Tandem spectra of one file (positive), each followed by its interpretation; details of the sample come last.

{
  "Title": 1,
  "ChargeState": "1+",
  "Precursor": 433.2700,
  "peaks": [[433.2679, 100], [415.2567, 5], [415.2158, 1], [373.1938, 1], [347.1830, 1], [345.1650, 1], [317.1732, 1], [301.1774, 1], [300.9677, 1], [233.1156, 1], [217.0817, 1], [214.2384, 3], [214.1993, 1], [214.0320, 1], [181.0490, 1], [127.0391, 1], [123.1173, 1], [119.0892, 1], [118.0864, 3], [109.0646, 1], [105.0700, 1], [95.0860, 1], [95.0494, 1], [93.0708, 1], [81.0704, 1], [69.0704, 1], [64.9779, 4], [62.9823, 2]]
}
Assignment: Low-mass fragments fit 118.0864 C5H12NO2+, 95.0494 C6H7O+, 81.0704 C6H9+. The spectrum may be mixed. Elutes at 5.9 min. CE 40.

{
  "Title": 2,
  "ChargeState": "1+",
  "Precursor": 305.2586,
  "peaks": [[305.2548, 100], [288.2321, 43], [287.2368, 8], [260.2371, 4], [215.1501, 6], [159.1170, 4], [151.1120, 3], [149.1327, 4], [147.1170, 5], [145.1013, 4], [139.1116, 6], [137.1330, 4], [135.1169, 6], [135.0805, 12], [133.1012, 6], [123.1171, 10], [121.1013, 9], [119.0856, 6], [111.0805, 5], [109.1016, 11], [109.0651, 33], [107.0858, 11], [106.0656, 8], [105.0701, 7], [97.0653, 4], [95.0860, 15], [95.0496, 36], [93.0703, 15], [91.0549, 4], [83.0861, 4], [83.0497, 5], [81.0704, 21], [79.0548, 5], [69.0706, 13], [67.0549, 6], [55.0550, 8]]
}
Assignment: Formula candidates: C19H33N2O+ 0.96. If right, neutral C19H32N2O, [M+H]+. Under C19H33N2O+: fragments: 288.2321 C19H30NO+, 109.0651 C7H9O+, 95.0860 C7H11+, 95.0496 C6H7O+, 93.0703 C7H9+, 81.0704 C6H9+. Mass differences fit NH3 to 288.2321. The spectrum may be mixed. Elutes at 5.9 min. CE 40.

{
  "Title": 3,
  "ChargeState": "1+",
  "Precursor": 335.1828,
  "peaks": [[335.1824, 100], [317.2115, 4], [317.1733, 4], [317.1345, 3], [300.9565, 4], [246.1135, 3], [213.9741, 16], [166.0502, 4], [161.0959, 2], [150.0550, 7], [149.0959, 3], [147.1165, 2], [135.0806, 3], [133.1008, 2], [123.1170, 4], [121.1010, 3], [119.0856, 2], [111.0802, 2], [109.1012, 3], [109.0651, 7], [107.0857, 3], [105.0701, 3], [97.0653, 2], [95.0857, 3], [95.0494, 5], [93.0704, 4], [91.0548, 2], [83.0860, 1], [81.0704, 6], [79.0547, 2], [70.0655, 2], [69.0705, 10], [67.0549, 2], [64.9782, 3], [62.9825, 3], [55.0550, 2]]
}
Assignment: Low-mass fragments fit 109.0651 C7H9O+, 81.0704 C6H9+, 69.0705 C5H9+. The spectrum may be mixed. Elutes at 5.9 min. CE 40.

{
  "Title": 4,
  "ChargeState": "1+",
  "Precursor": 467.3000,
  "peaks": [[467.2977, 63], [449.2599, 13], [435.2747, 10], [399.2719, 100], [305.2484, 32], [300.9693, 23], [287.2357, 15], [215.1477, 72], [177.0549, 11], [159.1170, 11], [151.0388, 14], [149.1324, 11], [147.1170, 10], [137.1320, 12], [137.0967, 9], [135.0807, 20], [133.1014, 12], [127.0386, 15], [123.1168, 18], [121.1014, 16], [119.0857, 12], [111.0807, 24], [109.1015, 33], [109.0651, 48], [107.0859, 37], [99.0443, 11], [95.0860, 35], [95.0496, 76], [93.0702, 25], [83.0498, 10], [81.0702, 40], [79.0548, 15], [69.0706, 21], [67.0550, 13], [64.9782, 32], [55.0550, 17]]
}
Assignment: Ion formula probably C26H43O7+. Another ion of the same compound would help confirm this. The spectrum may be mixed. Elutes at 5.9 min. CE 40.

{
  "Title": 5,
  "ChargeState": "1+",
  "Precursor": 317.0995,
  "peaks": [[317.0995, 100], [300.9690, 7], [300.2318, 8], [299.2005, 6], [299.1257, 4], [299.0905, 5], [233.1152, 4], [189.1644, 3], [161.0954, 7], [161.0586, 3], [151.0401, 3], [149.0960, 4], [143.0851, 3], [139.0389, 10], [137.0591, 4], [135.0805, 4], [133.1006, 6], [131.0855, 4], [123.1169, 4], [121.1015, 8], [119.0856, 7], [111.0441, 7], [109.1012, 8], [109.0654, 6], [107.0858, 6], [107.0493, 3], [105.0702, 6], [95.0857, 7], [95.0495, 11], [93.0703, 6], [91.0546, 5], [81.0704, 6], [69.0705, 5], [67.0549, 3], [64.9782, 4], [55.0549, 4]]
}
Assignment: C15H18NaO6+; most likely C15H18O6 as [M+Na]+. No structure assigned. The spectrum may be mixed. Elutes at 5.9 min. CE 40.
Ranked candidates for C15H18O6 [M+Na]+: Tutin, C=C(C)C1C2OC(=O)C1C1(O)C3OC3C3(CO3)C1(C)C2O, p=0.14 | Corianin, C=C(C)C1C2OC(=O)C1C1(O)C3OC3C3(O)COC2C31C, p=0.05 | something else, p=0.81

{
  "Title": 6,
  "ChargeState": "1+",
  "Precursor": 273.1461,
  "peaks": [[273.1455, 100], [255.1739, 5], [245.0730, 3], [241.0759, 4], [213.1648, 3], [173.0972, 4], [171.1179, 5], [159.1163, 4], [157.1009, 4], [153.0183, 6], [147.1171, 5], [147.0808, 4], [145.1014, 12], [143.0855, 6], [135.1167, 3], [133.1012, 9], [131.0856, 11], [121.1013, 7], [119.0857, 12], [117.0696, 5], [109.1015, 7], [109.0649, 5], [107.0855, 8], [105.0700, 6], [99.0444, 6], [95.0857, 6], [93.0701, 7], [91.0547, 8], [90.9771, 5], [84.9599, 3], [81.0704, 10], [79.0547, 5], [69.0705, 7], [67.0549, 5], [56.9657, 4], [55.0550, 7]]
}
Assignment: Main product ions: 145.1014 C11H13+, 133.1012 C10H13+, 131.0856 C10H11+, 119.0857 C9H11+, 91.0547 C7H7+, 81.0704 C6H9+. C15H22NaO3+; most likely C15H22O3 as [M+Na]+. No structure assigned. The spectrum may be mixed. Elutes at 5.9 min. CE 40.

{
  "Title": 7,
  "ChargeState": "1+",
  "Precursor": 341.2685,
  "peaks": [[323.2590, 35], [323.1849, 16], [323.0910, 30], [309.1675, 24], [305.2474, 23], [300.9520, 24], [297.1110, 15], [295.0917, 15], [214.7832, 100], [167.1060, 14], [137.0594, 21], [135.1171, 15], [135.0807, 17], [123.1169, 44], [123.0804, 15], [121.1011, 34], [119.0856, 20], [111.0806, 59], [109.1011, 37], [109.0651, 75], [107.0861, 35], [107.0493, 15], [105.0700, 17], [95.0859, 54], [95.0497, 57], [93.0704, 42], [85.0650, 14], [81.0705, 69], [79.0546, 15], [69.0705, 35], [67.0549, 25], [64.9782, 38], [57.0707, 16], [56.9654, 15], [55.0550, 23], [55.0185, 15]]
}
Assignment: Fragments: 109.0651 C7H9O+, 81.0705 C6H9+. The ion is C20H37O4+. The spectrum may be mixed. Elutes at 5.9 min. CE 40.

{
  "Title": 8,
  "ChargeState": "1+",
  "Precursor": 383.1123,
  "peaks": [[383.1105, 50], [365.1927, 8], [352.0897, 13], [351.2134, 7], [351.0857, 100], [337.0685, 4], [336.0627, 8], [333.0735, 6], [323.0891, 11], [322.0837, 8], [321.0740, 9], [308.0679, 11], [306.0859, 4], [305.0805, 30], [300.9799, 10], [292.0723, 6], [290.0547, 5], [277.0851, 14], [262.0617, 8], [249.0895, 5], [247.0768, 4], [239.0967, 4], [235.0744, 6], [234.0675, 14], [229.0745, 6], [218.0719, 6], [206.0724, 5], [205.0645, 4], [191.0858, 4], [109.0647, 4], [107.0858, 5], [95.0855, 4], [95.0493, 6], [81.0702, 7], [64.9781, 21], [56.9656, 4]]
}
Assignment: Fragment formulas: 351.0857 C20H15O6+, 305.0805 C19H13O4+, 191.0858 C15H11+, 107.0858 C8H11+, 95.0493 C6H7O+, 81.0702 C6H9+. Ion formula probably C21H19O7+. The spectrum may be mixed. Elutes at 5.9 min. CE 40.

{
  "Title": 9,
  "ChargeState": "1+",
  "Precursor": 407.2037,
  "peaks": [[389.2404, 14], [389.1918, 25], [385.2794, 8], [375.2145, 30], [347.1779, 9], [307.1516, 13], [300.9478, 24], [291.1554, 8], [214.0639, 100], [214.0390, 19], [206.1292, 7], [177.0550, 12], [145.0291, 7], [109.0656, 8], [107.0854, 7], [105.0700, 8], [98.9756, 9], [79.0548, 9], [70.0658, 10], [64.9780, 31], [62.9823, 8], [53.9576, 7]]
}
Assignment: Low-mass fragments fit 109.0656 C7H9O+, 79.0548 C6H7+, 70.0658 C4H8N+. The spectrum may be mixed. Elutes at 5.9 min. CE 40.

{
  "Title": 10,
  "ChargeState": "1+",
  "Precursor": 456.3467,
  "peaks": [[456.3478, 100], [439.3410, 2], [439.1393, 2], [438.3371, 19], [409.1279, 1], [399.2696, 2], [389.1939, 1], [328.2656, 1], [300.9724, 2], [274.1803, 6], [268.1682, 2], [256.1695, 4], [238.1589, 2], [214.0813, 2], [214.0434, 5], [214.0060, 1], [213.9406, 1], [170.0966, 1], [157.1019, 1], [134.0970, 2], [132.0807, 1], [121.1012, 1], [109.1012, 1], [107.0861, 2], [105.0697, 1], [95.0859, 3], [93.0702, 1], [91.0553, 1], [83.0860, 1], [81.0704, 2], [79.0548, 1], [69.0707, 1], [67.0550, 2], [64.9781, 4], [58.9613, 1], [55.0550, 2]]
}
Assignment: Peaks explained: 438.3371 C29H44NO2+, 274.1803 C17H24NO2+. Ion formula probably C29H46NO3+. Elutes at 5.9 min. CE 40.

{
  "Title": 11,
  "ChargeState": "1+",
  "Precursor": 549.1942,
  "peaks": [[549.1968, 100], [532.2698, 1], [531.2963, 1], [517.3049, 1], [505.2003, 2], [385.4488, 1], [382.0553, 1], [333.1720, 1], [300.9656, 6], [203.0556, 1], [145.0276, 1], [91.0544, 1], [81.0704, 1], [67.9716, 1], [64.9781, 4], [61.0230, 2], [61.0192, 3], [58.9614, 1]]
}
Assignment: Ion formula probably C25H34NaO12+. A better scan would help confirm this. Elutes at 5.9 min. CE 40.

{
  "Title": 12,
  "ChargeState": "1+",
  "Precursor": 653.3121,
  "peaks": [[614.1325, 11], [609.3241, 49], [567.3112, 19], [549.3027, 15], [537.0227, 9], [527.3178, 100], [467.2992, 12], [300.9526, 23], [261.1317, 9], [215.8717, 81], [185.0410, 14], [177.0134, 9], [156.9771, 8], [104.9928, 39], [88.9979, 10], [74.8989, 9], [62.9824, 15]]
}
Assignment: Mass differences fit CO2 to 609.3241, C3H2O3 to 567.3112. Elutes at 5.9 min. CE 40.

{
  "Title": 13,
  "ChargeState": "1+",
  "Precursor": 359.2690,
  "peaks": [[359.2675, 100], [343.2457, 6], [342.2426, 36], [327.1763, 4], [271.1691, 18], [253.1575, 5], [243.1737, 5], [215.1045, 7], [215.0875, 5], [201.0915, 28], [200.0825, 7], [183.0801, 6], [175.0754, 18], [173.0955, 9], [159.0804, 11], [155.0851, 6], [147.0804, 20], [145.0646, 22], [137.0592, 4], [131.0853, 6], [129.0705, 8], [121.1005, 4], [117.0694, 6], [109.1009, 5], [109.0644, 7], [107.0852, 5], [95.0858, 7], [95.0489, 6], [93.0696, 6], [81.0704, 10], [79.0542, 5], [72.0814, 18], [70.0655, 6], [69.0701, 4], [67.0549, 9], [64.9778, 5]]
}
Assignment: Formula candidates: C22H35N2O2+ 0.95. If right, neutral C22H34N2O2, [M+H]+. Under C22H35N2O2+: main product ions: 342.2426 C22H32NO2+, 201.0915 C13H13O2+, 147.0804 C10H11O+, 145.0646 C10H9O+. Mass differences fit NH3 to 342.2426. The spectrum may be mixed. Elutes at 5.9 min. CE 40.

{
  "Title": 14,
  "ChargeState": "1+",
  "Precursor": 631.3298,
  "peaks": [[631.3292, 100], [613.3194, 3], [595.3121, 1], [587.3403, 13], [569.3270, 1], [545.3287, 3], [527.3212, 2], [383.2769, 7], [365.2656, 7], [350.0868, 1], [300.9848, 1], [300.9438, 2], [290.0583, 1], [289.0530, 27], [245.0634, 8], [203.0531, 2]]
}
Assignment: Peaks explained: 587.3403 C28H52NaO11+, 545.3287 C26H50NaO10+, 383.2769 C20H40NaO5+, 365.2656 C20H38NaO4+, 289.0530 C9H14NaO9+, 245.0634 C8H14NaO7+. C29H52NaO13+; most likely C29H52O13 as [M+Na]+. No structure assigned. Elutes at 5.9 min. CE 40.

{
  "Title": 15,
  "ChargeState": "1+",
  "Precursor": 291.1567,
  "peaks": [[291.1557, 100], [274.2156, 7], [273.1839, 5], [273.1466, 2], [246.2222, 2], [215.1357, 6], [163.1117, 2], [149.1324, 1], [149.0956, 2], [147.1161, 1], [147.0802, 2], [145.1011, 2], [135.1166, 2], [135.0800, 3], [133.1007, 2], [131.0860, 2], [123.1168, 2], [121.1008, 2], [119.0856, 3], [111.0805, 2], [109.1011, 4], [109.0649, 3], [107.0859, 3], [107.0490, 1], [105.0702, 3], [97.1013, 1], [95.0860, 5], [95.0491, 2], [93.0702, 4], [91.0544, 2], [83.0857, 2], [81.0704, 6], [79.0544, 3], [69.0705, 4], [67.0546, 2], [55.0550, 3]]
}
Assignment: Fragment formulas: 109.1011 C8H13+, 107.0859 C8H11+, 95.0860 C7H11+, 93.0702 C7H9+, 81.0704 C6H9+, 69.0705 C5H9+. Ion formula probably C15H24NaO4+. The spectrum may be mixed. Elutes at 5.9 min. CE 40.

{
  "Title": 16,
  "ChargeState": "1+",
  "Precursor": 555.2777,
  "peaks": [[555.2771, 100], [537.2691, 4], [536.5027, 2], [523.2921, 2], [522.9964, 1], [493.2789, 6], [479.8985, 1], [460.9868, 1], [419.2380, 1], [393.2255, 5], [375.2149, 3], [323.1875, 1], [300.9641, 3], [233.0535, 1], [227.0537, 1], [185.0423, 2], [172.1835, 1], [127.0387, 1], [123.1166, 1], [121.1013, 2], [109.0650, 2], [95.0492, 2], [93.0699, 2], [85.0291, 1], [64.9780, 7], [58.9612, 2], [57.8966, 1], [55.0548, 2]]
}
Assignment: Fragment formulas: 537.2691 C26H42NaO10+, 493.2789 C25H42NaO8+, 393.2255 C20H34NaO6+, 375.2149 C20H32NaO5+, 95.0492 C6H7O+, 55.0548 C4H7+. Ion formula probably C26H44NaO11+. Elutes at 5.9 min. CE 40.

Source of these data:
Species: Triticum aestivum
Acquired on: Thermo Q Exactive HF-X Orbitrap
Sample metadata: material: grain; method: positive polarity, C18; extract: 80% methanol; strain: Zhengmai 7698; cultivar: ZM7698; chromatography: Reversed phase; Thermo Hypersil GOLD C18 (100 x 2.1mm, 1.9um)
Study: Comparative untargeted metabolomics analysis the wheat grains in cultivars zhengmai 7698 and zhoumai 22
